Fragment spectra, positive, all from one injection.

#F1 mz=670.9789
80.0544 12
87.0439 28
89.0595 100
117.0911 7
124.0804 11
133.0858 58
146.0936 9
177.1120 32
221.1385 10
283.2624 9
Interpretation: Small ions: 117.0911 C6H13O2+, 89.0595 C4H9O2+, 87.0439 C4H7O2+. The spectrum may be mixed. Elutes at 81 s. CE 35.

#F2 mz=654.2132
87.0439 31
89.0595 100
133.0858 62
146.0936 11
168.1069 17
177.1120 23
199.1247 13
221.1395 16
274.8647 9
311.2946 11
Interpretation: Small ions: 89.0595 C4H9O2+, 87.0439 C4H7O2+. The spectrum may be mixed. Elutes at 81 s. CE 35.

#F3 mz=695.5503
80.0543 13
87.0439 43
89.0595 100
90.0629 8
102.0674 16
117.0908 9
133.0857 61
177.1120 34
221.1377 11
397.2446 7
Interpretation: Small ions: 117.0908 C6H13O2+, 89.0595 C4H9O2+, 87.0439 C4H7O2+. Elutes at 81 s. CE 35.

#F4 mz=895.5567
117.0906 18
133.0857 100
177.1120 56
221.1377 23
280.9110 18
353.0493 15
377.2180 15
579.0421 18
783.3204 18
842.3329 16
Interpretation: Small ions: 117.0906 C6H13O2+. The spectrum may be mixed. Elutes at 81 s. CE 35.

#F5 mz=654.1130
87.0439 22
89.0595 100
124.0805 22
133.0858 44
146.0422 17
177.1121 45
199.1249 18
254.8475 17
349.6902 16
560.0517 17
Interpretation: Small ions: 89.0595 C4H9O2+, 87.0439 C4H7O2+. Elutes at 85 s. CE 35.

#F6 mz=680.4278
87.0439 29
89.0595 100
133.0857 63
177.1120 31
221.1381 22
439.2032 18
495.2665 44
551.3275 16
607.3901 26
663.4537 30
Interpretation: Small ions: 89.0595 C4H9O2+, 87.0439 C4H7O2+. Elutes at 80 s. CE 35.

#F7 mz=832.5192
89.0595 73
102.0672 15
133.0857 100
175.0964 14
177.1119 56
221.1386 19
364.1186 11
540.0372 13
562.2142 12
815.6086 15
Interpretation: Small ions: 89.0595 C4H9O2+. Elutes at 82 s. CE 35.

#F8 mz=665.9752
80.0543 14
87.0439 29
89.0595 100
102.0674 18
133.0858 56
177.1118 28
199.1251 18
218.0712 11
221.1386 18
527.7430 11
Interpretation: Small ions: 89.0595 C4H9O2+, 87.0439 C4H7O2+. The spectrum may be mixed. Elutes at 84 s. CE 35.

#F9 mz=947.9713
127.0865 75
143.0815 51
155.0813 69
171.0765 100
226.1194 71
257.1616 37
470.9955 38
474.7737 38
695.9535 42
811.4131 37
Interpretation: Small ions: 171.0765 C7H11N2O3+, 155.0813 C7H11N2O2+, 143.0815 C6H11N2O2+, 127.0865 C6H11N2O+. Elutes at 93 s. CE 35.

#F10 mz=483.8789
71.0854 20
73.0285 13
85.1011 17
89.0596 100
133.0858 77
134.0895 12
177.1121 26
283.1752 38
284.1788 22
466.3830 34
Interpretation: Small ions: 89.0596 C4H9O2+, 85.1011 C6H13+, 73.0285 C3H5O2+, 71.0854 C5H11+. The spectrum may be mixed. Elutes at 84 s. CE 35.

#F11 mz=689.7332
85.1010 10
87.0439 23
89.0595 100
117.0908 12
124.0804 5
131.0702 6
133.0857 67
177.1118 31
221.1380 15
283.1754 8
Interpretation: Small ions: 131.0702 C6H11O3+, 117.0908 C6H13O2+, 89.0595 C4H9O2+, 87.0439 C4H7O2+, 85.1010 C6H13+. Elutes at 80 s. CE 35.

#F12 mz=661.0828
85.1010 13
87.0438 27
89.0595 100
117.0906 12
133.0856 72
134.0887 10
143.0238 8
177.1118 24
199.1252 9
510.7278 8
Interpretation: Small ions: 117.0906 C6H13O2+, 89.0595 C4H9O2+, 87.0438 C4H7O2+, 85.1010 C6H13+. The spectrum may be mixed. Elutes at 85 s. CE 35.

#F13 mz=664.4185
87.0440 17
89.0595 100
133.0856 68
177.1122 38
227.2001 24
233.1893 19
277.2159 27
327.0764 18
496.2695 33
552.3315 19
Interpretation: Ion formula probably C33H63NO10P+. Elutes at 86 s. CE 35.
Peak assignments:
87.0440 C4H7O2+
89.0595 C4H9O2+
177.1122 C8H17O4+
227.2001 C14H27O2+
233.1893 C16H25O+
277.2159 C18H29O2+
327.0764 C18H16O4P+

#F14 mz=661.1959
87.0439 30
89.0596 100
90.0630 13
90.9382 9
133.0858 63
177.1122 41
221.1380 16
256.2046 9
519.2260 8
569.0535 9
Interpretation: Small ions: 89.0596 C4H9O2+, 87.0439 C4H7O2+. Elutes at 84 s. CE 35.

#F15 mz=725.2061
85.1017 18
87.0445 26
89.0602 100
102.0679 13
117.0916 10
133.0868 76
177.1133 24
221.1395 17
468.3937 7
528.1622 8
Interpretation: Small ions: 89.0602 C4H9O2+, 87.0445 C4H7O2+, 85.1017 C6H13+. Elutes at 85 s. CE 35.

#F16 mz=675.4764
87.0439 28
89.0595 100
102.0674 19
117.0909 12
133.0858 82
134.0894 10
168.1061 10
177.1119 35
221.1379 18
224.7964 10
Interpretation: Small ions: 117.0909 C6H13O2+, 89.0595 C4H9O2+, 87.0439 C4H7O2+. Elutes at 83 s. CE 35.

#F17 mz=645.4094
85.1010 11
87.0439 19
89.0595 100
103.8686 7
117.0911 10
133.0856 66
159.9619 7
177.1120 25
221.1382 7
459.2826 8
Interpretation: Small ions: 117.0911 C6H13O2+, 89.0595 C4H9O2+, 87.0439 C4H7O2+, 85.1010 C6H13+. Formula candidates: C36H57N2O8+, score 0.11. The spectrum may be mixed. Elutes at 86 s. CE 35.

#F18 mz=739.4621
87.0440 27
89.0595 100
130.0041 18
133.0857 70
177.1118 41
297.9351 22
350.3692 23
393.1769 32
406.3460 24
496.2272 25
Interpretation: Small ions: 89.0595 C4H9O2+, 87.0440 C4H7O2+. Elutes at 82 s. CE 35.

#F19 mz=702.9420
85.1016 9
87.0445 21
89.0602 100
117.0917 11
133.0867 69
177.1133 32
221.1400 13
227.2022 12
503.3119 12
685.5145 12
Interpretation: Small ions: 89.0602 C4H9O2+, 87.0445 C4H7O2+, 85.1016 C6H13+. Elutes at 84 s. CE 35.

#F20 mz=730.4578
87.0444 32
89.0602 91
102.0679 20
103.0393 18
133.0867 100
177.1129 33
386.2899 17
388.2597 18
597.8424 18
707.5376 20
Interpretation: Small ions: 103.0393 C4H7O3+, 89.0602 C4H9O2+, 87.0444 C4H7O2+. The spectrum may be mixed. Elutes at 85 s. CE 35.

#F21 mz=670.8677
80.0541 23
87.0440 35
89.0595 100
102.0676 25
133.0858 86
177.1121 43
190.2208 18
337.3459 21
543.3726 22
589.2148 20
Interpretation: Small ions: 89.0595 C4H9O2+, 87.0440 C4H7O2+. Elutes at 85 s. CE 35.

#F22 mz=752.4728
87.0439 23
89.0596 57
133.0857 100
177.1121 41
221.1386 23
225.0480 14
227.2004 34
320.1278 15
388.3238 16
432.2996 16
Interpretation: Small ions: 89.0596 C4H9O2+, 87.0439 C4H7O2+. The spectrum may be mixed. Elutes at 83 s. CE 35.

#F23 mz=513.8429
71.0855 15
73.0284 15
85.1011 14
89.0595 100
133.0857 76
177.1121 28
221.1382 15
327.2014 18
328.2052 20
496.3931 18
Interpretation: Likely inorganic or metal-containing ion. A better scan would help confirm this. Elutes at 82 s. CE 35.

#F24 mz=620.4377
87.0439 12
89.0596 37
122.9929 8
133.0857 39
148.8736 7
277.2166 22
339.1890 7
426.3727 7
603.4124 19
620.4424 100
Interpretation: Small ions: 89.0596 C4H9O2+, 87.0439 C4H7O2+. Elutes at 87 s. CE 35.

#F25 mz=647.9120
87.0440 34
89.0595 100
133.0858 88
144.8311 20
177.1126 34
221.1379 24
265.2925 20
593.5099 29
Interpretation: Small ions: 89.0595 C4H9O2+, 87.0440 C4H7O2+. Elutes at 82 s. CE 35.

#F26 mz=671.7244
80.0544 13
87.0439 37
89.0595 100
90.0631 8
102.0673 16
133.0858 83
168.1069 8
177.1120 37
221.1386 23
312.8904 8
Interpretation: Small ions: 89.0595 C4H9O2+, 87.0439 C4H7O2+. The spectrum may be mixed. Elutes at 82 s. CE 35.

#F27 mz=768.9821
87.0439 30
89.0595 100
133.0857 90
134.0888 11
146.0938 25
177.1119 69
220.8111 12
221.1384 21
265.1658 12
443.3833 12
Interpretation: Small ions: 89.0595 C4H9O2+, 87.0439 C4H7O2+. Elutes at 81 s. CE 35.

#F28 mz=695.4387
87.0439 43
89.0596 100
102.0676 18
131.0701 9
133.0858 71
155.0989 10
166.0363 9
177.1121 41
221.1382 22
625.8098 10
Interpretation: Small ions: 131.0701 C6H11O3+, 89.0596 C4H9O2+, 87.0439 C4H7O2+. Elutes at 82 s. CE 35.

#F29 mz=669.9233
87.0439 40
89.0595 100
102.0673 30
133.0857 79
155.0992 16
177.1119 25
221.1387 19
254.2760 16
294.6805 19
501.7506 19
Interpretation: Small ions: 89.0595 C4H9O2+, 87.0439 C4H7O2+. Elutes at 82 s. CE 35.

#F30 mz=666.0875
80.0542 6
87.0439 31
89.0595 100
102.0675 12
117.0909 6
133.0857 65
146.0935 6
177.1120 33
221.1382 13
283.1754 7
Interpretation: Small ions: 117.0909 C6H13O2+, 89.0595 C4H9O2+, 87.0439 C4H7O2+. Formula candidates: C18H30NNaO22P+, score 0.09. The spectrum may be mixed. Elutes at 81 s. CE 35.

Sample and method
Organism: Homo sapiens
Acquired on: Obitrap ID-X Tribrid
Run details: clinical group: deceased body donor; material: tibial bone; time: 834 days post-mortem; decomposition stage: Skeletonised; method: reversed-phase C18, positive ESI, lipidomics
Study: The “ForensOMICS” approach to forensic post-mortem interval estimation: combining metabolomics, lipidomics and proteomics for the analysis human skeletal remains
